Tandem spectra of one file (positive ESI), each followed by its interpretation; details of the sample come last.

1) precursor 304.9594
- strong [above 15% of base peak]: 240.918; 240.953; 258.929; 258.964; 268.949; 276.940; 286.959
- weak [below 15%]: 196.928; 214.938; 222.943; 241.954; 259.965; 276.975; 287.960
Reads as inorganic or metal-containing ion. Estimated probability 0.80. Observed at 72 s.

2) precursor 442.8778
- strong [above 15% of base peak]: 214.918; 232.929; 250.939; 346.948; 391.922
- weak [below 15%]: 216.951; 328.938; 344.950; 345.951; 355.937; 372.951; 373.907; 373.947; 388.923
Reads as inorganic or metal-containing ion. Estimated probability 0.80. Observed at 73 s.

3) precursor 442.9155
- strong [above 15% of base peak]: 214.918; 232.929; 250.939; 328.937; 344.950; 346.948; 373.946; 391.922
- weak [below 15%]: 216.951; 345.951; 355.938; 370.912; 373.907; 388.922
Reads as inorganic or metal-containing ion. Estimated probability 0.80. Observed at 72 s.

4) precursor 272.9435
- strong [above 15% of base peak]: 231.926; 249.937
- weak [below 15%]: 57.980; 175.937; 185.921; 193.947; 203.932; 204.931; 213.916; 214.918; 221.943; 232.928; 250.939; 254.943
Reads as inorganic or metal-containing ion. Estimated probability 0.80. Observed at 73 s.

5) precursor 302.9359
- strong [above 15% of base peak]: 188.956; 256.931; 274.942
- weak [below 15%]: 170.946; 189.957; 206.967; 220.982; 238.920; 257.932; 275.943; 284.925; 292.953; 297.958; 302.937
Reads as inorganic or metal-containing ion. Estimated probability 0.80. Observed at 72 s.

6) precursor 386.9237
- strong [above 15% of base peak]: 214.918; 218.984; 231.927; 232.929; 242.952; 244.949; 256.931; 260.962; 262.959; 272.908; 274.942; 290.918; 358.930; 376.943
Reads as inorganic or metal-containing ion. Estimated probability 0.80. Observed at 74 s.

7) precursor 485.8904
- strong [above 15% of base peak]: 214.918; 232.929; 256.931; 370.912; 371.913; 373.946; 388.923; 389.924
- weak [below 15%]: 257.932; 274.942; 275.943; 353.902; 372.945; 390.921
Reads as inorganic or metal-containing ion. Estimated probability 0.65. Observed at 72 s.

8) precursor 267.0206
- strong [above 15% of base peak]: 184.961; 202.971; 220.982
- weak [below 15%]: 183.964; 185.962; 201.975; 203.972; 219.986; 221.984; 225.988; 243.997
Reads as inorganic or metal-containing ion. Estimated probability 0.80. Observed at 73 s.

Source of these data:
Source given for the study: cereal vinegar sediment (food)
Instrument: Q Exactive HF-X
Preparation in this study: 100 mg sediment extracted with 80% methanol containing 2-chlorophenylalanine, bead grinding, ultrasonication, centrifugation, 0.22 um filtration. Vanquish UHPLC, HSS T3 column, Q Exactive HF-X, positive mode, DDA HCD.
Extract: 80% methanol
Method: positive mode, HSS T3, Q Exactive HF-X
Material: cereal vinegar sediment
Title: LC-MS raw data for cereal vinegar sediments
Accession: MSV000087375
